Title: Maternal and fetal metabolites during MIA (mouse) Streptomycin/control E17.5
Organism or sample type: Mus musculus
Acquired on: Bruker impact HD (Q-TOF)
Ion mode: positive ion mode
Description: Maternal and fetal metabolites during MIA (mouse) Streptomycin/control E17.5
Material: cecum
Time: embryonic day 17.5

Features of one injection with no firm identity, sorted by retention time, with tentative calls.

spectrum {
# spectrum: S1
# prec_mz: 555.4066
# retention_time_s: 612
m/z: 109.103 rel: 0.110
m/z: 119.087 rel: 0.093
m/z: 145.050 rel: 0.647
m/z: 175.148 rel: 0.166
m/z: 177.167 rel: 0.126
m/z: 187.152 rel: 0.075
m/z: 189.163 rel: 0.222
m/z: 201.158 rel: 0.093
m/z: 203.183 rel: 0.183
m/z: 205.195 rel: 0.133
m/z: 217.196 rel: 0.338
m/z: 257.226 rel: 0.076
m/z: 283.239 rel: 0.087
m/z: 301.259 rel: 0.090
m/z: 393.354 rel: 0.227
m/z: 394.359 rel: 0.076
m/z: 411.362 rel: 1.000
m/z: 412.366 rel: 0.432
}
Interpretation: Best ion formula, uncertain: C35H55O5+. Confidence 0.55.
Peaks: 411.362 C29H47O+; 393.354 C29H45+; 257.226 C19H29+; 217.196 C16H25+; 205.195 C15H25+; 189.163 C14H21+; 175.148 C13H19+; 145.050 C6H9O4+

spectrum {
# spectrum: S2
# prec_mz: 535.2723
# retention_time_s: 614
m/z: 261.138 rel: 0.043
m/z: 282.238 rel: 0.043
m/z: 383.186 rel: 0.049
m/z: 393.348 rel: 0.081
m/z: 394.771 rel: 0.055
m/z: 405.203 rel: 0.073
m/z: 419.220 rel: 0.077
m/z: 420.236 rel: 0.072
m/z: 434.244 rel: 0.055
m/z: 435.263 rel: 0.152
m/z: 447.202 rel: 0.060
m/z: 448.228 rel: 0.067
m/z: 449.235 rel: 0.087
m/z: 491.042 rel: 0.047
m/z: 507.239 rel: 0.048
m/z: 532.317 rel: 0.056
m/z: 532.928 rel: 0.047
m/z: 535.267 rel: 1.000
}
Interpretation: Precursor loses C2H4 to 507.239.

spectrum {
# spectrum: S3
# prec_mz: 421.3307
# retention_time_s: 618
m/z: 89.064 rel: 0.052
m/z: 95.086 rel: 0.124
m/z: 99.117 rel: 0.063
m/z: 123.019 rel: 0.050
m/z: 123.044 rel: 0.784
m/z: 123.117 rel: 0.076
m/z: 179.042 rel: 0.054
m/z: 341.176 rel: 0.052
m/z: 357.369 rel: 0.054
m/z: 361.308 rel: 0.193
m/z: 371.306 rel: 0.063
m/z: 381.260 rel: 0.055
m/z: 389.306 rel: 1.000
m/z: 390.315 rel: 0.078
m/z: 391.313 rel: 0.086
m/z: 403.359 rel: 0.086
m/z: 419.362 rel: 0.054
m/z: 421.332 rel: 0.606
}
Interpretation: Best ion formula, uncertain: C26H45O4+. Confidence 0.88.
Peaks: 421.332 C26H45O4+ precursor; 389.306 C25H41O3+ (CH4O lost); 361.308 C24H41O2+ (C2H4O2 lost); 123.117 C9H15+; 123.044 C7H7O2+; 99.117 C7H15+; 95.086 C7H11+

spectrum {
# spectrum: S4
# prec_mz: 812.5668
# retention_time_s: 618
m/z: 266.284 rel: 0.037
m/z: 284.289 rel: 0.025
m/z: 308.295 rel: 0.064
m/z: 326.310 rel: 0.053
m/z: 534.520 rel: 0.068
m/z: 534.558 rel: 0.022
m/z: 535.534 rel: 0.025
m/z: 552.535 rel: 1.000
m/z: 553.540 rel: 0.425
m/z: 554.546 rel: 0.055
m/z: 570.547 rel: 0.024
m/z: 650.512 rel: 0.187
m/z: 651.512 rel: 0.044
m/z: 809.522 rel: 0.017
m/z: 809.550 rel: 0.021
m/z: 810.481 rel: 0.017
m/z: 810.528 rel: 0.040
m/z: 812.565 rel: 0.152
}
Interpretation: C41H83NO12P+; most likely C41H82NO12P as [M+H]+. No structure assigned. Confidence 0.81.
Peaks: 812.565 C41H83NO12P+ precursor; 651.512 C39H72O5P+; 650.512 C35H73NO7P+; 552.535 C35H70NO3+; 308.295 C20H38NO+

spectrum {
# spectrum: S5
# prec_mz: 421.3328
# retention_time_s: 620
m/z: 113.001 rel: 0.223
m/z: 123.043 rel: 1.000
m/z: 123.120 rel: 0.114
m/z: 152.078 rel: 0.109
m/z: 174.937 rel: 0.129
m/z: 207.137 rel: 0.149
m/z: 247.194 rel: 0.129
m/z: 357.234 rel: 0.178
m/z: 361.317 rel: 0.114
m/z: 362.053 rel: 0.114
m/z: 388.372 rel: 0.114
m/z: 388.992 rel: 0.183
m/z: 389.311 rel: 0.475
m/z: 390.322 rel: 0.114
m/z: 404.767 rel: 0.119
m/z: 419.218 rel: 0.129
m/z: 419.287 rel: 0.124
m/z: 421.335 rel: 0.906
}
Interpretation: Best ion formula, uncertain: C26H45O4+. Much of the strong signal is not assigned to this ion.

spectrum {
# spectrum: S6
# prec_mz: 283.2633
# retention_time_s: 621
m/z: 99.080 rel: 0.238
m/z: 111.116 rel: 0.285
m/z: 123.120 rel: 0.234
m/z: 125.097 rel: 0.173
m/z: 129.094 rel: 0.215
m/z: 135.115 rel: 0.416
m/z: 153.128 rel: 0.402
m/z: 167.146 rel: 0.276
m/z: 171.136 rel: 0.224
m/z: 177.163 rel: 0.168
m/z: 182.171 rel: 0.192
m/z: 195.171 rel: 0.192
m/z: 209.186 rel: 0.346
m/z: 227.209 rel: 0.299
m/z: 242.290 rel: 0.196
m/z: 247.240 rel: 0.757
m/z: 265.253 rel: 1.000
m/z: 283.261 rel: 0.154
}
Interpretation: Composition C18H35O2+; not identified further. Much of the strong signal is not assigned to this ion.

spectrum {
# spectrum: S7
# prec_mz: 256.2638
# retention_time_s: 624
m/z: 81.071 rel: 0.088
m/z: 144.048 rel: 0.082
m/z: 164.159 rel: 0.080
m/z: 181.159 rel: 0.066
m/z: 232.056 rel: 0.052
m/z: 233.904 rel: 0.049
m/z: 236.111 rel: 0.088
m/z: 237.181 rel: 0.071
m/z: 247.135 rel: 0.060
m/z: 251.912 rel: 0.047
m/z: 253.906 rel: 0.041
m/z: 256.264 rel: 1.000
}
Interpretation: Best ion formula, uncertain: C16H34NO+.

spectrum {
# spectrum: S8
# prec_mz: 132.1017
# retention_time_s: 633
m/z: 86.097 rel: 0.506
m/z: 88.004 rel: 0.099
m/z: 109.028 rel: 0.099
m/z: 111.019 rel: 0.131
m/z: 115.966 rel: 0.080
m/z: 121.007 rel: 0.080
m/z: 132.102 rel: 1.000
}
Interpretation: Tentatively Leucine, CC(C)CC(N)C(=O)O or a related isomer (C6H13NO2, [M+H]+). This scan alone may not settle the call. Confidence 0.58.
Chance of each structure for C6H13NO2 [M+H]+: 0.58 Leucine, CC(C)CC(N)C(=O)O; 0.08 Isoleucine, CCC(C)C(N)C(=O)O; 0.34 something else
Peaks: 132.102 C6H14NO2+ precursor; 86.097 C5H12N+ (CH2O2 lost)

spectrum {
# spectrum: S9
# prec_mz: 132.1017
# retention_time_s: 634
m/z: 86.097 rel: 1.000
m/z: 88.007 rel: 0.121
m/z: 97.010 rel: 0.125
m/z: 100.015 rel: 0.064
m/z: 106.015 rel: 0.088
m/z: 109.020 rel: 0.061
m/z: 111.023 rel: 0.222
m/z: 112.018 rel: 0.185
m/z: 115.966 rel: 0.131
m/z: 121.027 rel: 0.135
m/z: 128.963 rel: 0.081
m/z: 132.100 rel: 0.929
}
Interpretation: Fragments with one fitting formula: 86.097 C5H12N+. Possible markers: 86.097 (leucine or isoleucine immonium). Formula candidates: C6H14NO2+ (23% of fragment height).

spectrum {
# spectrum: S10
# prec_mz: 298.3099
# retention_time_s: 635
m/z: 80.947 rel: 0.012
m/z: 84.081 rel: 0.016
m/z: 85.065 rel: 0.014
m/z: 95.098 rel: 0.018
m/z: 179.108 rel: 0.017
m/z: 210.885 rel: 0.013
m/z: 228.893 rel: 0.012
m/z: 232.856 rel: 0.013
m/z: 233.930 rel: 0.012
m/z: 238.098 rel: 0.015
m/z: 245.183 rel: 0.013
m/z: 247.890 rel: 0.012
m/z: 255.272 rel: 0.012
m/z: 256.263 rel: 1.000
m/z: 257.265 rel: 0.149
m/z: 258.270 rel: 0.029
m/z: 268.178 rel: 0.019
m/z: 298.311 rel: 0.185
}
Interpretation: C19H40NO+; most likely C19H39NO as [M+H]+. No structure assigned. This scan alone may not settle the call. Confidence 0.91.
Chance of each structure for C19H39NO [M+H]+: 0.30 Palmitoylisopropylamide, CCCCCCCCCCCCCCCC(=O)NC(C)C; 0.03 Hexadecanoic acid propylamide, CCCCCCCCCCCCCCCC(=O)NCCC; 0.67 something else
Peaks: 298.311 C19H40NO+ precursor; 256.263 C16H34NO+ (C3H6 lost)

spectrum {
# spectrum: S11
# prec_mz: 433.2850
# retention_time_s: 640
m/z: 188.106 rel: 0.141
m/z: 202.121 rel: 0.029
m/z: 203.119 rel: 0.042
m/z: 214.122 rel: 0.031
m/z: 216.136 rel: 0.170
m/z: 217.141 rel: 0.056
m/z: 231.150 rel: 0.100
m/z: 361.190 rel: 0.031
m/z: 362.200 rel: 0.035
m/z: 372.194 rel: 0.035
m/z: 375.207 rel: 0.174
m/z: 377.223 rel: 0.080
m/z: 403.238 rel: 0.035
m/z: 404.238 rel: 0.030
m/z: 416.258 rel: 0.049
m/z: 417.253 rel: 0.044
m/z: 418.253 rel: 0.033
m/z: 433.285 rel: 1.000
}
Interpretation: Tentatively CCOc1ccc2c(c1)C(C)=CC(C)(C)N2c1cc(OCC)cc2c1NC(C)(C)C=C2C (C28H36N2O2, [M+H]+). Confidence 0.70.
Chance of each structure for C28H36N2O2 [M+H]+: 0.70 CCOc1ccc2c(c1)C(C)=CC(C)(C)N2c1cc(OCC)cc2c1NC(C)(C)C=C2C; 0.30 something else
Peaks: 433.285 C28H37N2O2+ precursor; 417.253 C27H33N2O2+ (CH4 lost); 416.258 C28H34NO2+ (NH3 lost); 403.238 C26H31N2O2+ (C2H6 lost); 377.223 C24H29N2O2+ (C4H8 lost); 375.207 C24H27N2O2+ (C4H10 lost); 361.190 C23H25N2O2+ (C5H12 lost); 231.150 C14H19N2O+; 214.122 C14H16NO+; 203.119 C12H15N2O+; 188.106 C12H14NO+

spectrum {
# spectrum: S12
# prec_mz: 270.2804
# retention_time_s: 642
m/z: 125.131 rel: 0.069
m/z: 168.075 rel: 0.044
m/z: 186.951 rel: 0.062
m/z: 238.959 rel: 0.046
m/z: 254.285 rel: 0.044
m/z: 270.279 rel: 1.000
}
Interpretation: Best ion formula, uncertain: C17H36NO+.

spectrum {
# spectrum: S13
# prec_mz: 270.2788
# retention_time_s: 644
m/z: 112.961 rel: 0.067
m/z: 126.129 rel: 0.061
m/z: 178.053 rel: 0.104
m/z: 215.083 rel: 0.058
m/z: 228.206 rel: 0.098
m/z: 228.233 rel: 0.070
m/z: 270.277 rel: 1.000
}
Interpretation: Best ion formula, uncertain: C17H36NO+. This scan alone may not settle the call.

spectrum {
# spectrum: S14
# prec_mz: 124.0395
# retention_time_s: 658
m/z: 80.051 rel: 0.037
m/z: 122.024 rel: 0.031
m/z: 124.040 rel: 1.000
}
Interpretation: C6H6NO2+; most likely C6H5NO2 as [M+H]+. No structure assigned. This scan alone may not settle the call. Confidence 0.77.
Chance of each structure for C6H5NO2 [M+H]+: 0.27 nicotinic acid, O=C(O)c1cccnc1; 0.73 something else
Peaks: 124.040 C6H6NO2+ precursor; 80.051 C5H6N+ (CO2 lost)

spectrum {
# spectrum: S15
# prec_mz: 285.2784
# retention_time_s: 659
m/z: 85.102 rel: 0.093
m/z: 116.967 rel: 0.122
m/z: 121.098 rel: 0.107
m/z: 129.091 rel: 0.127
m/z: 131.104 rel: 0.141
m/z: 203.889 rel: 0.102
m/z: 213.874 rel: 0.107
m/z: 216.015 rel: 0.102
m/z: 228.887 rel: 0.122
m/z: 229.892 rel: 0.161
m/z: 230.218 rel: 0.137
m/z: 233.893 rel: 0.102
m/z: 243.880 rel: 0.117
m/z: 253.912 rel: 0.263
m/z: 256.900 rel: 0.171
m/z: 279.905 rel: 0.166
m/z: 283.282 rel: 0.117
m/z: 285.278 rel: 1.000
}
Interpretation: Best ion formula, uncertain: C18H37O2+. This scan alone may not settle the call. Much of the strong signal is not assigned to this ion.

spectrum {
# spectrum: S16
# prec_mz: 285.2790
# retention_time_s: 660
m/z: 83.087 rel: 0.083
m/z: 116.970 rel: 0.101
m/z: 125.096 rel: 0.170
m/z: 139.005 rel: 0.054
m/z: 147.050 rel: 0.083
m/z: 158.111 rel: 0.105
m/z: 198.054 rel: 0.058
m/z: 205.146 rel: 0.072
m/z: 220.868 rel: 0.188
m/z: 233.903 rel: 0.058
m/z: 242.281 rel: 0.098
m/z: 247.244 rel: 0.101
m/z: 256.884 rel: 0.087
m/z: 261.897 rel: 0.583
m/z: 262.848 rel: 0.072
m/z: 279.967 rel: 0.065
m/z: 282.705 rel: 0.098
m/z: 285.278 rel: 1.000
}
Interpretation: Composition C18H37O2+; not identified further. This scan alone may not settle the call.

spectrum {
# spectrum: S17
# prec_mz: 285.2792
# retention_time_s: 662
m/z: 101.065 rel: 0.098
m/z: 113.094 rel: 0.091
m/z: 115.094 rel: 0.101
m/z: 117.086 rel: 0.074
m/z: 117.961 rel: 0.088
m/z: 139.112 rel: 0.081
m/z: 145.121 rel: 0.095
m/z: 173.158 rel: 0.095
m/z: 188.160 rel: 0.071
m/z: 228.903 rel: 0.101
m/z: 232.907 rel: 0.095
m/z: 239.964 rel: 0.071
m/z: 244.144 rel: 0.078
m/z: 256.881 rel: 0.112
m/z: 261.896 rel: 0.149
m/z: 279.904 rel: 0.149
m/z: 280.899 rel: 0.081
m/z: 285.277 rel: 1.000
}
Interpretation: Best ion formula, uncertain: C18H37O2+.

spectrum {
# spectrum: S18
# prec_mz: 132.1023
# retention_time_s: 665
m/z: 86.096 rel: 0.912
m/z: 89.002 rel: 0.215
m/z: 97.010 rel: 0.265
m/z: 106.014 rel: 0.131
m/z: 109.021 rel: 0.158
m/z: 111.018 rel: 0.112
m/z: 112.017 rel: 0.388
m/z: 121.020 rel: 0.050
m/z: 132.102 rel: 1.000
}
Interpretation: Composition C6H14NO2+; not identified further. This scan alone may not settle the call.

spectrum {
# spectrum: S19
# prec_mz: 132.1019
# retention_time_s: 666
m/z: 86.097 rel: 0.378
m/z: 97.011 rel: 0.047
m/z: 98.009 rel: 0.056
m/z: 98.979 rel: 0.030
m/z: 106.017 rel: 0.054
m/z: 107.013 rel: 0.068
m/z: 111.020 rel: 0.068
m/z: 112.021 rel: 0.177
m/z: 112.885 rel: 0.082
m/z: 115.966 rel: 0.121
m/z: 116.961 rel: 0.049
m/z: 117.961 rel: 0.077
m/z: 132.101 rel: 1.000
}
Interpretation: C6H14NO2+; most likely C6H13NO2 as [M+H]+. No structure assigned.

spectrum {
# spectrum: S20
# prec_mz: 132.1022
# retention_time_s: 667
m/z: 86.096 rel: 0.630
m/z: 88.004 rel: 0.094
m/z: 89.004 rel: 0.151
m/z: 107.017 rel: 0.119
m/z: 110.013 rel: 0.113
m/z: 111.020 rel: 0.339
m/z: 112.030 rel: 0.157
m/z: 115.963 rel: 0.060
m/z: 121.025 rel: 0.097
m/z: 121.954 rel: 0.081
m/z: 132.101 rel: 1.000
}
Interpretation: C6H14NO2+; most likely C6H13NO2 as [M+H]+. No structure assigned.

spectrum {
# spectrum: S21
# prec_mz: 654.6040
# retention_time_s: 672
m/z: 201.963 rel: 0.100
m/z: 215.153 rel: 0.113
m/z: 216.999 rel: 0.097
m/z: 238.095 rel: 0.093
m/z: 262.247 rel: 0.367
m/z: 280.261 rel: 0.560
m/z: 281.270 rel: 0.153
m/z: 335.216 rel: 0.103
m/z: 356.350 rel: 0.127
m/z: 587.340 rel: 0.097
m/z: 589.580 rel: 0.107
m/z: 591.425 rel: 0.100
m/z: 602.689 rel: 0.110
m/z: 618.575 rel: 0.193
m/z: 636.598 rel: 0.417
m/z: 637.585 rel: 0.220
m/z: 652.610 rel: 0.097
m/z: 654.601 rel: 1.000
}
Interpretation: Tentatively the lipid Cer 40:1;O4 (C40H79NO5, [M+H]+).

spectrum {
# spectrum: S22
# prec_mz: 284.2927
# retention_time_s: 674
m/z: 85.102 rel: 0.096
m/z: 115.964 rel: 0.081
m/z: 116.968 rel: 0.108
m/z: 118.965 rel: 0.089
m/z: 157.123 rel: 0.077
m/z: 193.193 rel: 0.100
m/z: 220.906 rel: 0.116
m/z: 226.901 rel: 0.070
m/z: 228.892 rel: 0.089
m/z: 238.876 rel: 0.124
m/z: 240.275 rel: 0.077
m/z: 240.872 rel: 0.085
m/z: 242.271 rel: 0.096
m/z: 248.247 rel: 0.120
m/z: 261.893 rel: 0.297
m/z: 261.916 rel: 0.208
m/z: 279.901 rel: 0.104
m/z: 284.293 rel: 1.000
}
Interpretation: Best ion formula, uncertain: C18H38NO+. This scan alone may not settle the call. Much of the strong signal is not assigned to this ion.

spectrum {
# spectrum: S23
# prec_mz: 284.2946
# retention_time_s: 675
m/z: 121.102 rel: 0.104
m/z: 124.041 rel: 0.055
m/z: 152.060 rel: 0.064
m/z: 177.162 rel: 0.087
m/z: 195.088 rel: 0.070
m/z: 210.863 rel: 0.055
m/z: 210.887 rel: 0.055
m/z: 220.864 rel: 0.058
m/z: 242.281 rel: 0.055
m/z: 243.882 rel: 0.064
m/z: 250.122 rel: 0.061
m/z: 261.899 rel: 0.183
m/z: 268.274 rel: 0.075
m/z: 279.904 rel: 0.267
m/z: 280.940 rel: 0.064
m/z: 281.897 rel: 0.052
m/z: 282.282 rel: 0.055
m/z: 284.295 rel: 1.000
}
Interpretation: Best ion formula, uncertain: C18H38NO+. This scan alone may not settle the call.

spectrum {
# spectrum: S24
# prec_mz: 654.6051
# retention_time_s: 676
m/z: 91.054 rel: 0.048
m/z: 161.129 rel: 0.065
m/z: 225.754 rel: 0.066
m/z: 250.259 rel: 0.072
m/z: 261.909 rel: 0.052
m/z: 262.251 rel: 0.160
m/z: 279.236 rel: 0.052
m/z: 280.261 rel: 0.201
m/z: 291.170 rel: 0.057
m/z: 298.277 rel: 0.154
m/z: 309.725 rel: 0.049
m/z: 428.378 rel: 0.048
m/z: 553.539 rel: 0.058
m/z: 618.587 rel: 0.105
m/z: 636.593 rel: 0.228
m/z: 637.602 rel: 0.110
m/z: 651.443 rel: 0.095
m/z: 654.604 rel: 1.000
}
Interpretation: Composition C40H80NO5+; not identified further.

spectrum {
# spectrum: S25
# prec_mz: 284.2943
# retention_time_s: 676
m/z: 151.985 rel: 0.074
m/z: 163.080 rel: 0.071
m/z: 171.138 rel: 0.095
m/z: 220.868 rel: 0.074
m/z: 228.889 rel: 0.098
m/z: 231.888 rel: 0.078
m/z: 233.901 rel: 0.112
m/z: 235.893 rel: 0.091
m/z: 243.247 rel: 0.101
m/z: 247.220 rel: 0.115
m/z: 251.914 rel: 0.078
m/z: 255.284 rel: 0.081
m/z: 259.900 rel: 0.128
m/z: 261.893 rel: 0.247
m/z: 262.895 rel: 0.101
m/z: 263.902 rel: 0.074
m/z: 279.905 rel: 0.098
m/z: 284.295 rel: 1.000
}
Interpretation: Best ion formula, uncertain: C18H38NO+. This scan alone may not settle the call.
